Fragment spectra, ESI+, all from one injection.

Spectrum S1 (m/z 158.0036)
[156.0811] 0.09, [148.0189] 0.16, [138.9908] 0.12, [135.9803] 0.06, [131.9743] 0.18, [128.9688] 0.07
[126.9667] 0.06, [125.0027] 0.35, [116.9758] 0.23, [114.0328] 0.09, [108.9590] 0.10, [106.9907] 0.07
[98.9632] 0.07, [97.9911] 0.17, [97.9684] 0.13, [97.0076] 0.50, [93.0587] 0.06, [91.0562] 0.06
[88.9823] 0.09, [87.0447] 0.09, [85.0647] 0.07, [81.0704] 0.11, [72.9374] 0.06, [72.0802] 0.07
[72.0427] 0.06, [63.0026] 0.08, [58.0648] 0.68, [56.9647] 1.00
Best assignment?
Likely calcium adduct ion: CaC8H6O+. Retention time: 4.8 min.

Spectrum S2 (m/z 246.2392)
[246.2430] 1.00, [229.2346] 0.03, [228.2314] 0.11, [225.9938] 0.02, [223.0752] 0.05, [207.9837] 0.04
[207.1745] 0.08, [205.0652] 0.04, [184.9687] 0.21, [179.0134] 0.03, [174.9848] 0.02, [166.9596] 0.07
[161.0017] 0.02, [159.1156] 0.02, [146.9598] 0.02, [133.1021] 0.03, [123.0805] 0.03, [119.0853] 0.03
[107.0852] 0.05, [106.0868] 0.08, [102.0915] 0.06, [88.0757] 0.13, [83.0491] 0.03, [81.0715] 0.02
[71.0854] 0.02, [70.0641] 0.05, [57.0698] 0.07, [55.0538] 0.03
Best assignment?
Likely formula C14H31NO2 ([M+H]+, ion C14H32NO2+). Retention time: 6.5 min.

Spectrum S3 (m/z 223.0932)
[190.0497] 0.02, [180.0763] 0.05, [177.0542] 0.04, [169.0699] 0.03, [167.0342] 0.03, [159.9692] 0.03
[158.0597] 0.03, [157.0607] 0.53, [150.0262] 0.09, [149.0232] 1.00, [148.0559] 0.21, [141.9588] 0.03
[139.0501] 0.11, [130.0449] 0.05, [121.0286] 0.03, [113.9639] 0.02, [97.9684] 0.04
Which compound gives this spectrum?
[M+H]+ of C12H14O4; best candidate, uncertain: Diethyl phthalate, CCOC(=O)c1ccccc1C(=O)OCC. Class: Benzene and substituted derivatives. Retention time: 8.0 min.
Fragment ions: 149.0232 C8H5O3+
Candidates for C12H14O4 [M+H]+, with the chance of each: 0.65 Diethyl phthalate, CCOC(=O)c1ccccc1C(=O)OCC; 0.04 3,3-diethoxy-2-benzofuran-1-one, CCOC1(OCC)OC(=O)c2ccccc21; 0.04 2,2-diethoxy-1-benzofuran-3-one, CCOC1(OCC)Oc2ccccc2C1=O; 0.27 not listed

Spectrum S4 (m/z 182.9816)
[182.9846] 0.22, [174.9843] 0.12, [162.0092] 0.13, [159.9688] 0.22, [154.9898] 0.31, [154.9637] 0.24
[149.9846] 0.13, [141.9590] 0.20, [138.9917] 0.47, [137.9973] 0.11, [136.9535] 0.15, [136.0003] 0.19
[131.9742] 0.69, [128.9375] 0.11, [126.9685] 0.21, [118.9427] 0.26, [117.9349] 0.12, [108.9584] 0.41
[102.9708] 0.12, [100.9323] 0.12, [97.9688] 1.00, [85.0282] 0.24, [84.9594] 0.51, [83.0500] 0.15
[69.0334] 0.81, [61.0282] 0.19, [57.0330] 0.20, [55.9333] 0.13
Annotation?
Likely inorganic or metal-containing ion. Retention time: 1.8 min.

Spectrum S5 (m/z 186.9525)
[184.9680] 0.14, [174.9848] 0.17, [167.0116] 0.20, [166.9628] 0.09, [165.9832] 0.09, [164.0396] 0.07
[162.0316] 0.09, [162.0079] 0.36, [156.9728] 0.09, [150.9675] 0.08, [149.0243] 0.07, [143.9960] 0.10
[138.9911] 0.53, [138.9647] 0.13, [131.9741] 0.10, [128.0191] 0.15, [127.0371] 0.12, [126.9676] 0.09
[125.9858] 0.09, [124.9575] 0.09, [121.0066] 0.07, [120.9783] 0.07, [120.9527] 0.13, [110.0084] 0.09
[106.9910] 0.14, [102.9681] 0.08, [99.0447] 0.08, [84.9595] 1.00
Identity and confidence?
Likely calcium adduct ion: CaC8H3OS+. Retention time: 1.8 min.

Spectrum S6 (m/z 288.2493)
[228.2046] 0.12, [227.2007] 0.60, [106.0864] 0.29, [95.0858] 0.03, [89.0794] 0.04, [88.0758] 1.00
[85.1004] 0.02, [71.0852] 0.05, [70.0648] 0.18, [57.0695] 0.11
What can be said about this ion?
[M+H]+ of C16H33NO3; a weak lead is Lauryl diethanolamide, CCCCCCCCCCCC(=O)N(CCO)CCO or something close to it. Retention time: 7.3 min.
Fragment ions: 227.2007 C14H27O2+; 106.0864 C4H12NO2+; 88.0758 C4H10NO+; 71.0852 C5H11+; 70.0648 C4H8N+; 57.0695 C4H9+
Candidates for C16H33NO3 [M+H]+, with the chance of each: 0.23 Lauryl diethanolamide, CCCCCCCCCCCC(=O)N(CCO)CCO; 0.77 not listed

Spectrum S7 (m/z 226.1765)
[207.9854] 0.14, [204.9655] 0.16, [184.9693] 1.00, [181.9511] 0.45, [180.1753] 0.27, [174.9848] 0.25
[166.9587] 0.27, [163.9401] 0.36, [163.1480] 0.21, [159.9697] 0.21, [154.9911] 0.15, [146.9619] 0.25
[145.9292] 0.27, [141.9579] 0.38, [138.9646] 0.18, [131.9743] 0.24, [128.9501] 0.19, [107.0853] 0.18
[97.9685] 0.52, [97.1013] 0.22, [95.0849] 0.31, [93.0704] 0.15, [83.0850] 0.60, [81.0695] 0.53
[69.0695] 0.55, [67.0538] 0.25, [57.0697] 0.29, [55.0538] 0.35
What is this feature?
Tentative composition C13H24NO2+. This ion alone may not settle the call. Much of the strong signal is not assigned to this ion. Retention time: 7.1 min.

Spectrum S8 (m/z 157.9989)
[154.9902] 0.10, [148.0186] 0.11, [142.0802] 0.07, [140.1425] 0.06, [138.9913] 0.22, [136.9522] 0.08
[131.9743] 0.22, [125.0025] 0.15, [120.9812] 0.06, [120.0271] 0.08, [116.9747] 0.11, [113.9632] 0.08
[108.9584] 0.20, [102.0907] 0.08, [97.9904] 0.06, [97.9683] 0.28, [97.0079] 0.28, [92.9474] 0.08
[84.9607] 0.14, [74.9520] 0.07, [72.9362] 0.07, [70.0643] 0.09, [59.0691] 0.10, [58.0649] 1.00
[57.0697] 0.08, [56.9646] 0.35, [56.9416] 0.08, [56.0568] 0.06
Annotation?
Likely calcium adduct ion: CaC4H5N3Na+. Retention time: 2.4 min.

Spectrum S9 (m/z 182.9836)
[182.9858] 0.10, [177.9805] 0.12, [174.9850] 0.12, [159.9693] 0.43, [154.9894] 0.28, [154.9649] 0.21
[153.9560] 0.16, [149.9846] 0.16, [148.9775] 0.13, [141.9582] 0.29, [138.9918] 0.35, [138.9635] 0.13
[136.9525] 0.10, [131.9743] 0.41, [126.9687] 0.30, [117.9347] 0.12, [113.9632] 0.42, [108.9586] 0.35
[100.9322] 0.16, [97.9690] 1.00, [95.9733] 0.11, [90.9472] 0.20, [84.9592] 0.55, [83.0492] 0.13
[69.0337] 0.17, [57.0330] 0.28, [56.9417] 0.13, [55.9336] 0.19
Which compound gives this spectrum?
Likely inorganic or metal-containing ion. Retention time: 2.9 min.

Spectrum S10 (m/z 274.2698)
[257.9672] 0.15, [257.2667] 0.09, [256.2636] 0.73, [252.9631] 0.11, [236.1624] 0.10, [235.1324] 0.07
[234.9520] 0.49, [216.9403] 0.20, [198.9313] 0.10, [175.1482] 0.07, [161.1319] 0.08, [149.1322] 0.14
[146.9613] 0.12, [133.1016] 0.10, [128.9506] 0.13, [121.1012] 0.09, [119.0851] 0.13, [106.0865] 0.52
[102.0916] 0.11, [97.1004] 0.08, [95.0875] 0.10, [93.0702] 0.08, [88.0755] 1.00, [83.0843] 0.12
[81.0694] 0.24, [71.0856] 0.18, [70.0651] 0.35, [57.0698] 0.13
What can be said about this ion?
[M+H]+ of C16H35NO2; a weak lead is Lauryldiethanolamine, CCCCCCCCCCCCN(CCO)CCO or something close to it. This scan alone may not settle the call. Retention time: 7.2 min.
Fragment ions: 256.2636 C16H34NO+; 149.1322 C11H17+; 121.1012 C9H13+; 106.0865 C4H12NO2+; 102.0916 C5H12NO+; 97.1004 C7H13+; 93.0702 C7H9+; 88.0755 C4H10NO+; 81.0694 C6H9+; 71.0856 C5H11+; 70.0651 C4H8N+; 57.0698 C4H9+
Candidates, with the chance of each: 0.51 Lauryldiethanolamine, CCCCCCCCCCCCN(CCO)CCO as [M+H]+; 0.05 Palmitic acid, CCCCCCCCCCCCCCCC(=O)O as [M+NH4]+; 0.44 not listed

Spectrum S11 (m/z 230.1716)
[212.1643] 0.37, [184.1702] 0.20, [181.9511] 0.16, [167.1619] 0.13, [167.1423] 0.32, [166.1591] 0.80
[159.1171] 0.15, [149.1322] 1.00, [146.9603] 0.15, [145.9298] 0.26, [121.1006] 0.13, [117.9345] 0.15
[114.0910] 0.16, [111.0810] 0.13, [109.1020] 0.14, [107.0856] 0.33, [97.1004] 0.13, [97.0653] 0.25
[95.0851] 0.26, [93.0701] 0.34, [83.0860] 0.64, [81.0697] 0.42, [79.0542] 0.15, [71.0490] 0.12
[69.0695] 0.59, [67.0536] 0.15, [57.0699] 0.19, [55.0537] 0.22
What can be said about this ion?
Tentative composition C12H24NO3+. Retention time: 6.7 min.
Fragment ions: 212.1643 C12H22NO2+; 184.1702 C11H22NO+; 167.1423 C11H19O+; 166.1591 C11H20N+; 159.1171 C12H15+; 149.1322 C11H17+; 121.1006 C9H13+; 114.0910 C6H12NO+; 111.0810 C7H11O+; 109.1020 C8H13+; 107.0856 C8H11+; 97.1004 C7H13+; 97.0653 C6H9O+; 95.0851 C7H11+; 93.0701 C7H9+; 83.0860 C6H11+; 81.0697 C6H9+; 79.0542 C6H7+; 71.0490 C4H7O+; 69.0695 C5H9+; 67.0536 C5H7+; 57.0699 C4H9+; 55.0537 C4H7+

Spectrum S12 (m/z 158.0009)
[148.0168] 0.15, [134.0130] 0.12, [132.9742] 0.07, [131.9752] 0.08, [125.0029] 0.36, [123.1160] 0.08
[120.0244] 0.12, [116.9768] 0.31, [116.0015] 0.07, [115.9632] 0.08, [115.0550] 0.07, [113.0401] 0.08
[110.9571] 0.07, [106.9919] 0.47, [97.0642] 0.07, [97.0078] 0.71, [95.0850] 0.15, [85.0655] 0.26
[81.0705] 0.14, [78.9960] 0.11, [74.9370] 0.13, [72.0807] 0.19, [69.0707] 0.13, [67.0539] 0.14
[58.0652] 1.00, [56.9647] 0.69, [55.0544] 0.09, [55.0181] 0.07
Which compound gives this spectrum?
Likely calcium adduct ion: CaC6H7ONa+. Retention time: 5.8 min.

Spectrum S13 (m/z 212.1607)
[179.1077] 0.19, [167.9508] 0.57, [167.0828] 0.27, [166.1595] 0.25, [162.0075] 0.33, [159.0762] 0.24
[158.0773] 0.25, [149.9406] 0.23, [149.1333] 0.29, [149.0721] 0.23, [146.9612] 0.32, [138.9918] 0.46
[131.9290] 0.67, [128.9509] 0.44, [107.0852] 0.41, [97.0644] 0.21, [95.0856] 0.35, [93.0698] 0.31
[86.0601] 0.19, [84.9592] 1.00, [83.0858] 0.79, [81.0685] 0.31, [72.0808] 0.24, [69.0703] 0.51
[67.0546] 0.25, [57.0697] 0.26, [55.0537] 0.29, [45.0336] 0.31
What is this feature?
Tentative composition C12H22NO2+. This ion alone may not settle the call. Much of the strong signal is not assigned to this ion. Retention time: 6.7 min.

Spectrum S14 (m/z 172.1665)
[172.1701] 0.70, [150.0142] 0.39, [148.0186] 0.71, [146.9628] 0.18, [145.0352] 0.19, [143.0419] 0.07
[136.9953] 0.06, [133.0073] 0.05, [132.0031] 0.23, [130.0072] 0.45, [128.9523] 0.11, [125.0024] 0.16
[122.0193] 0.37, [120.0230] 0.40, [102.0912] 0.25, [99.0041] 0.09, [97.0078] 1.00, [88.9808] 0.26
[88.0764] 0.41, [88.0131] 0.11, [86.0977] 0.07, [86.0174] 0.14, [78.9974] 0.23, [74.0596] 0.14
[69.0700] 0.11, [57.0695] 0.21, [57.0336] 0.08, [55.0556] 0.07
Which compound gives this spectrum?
Likely formula C10H21NO ([M+H]+, ion C10H22NO+). Much of the strong signal is not assigned to this ion. Retention time: 7.9 min.

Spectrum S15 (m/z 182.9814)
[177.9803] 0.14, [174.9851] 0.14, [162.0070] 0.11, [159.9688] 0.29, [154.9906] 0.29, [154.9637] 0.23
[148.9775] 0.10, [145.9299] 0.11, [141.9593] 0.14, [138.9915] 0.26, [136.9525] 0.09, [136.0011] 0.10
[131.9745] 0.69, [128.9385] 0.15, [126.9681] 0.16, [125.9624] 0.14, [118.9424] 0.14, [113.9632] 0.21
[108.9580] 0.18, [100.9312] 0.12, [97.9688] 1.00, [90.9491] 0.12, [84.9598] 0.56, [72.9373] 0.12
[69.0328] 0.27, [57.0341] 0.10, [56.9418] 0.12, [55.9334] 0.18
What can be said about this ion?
Likely inorganic or metal-containing ion. Retention time: 2.3 min.

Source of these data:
Sample origin: Taonia atomaria
Instrument: LCMS q-TOF
This injection: extract: methanol surface dip (5 s); material: thallus surface
Project: Taonia atomaria intrathallE project LCMS pos
MassIVE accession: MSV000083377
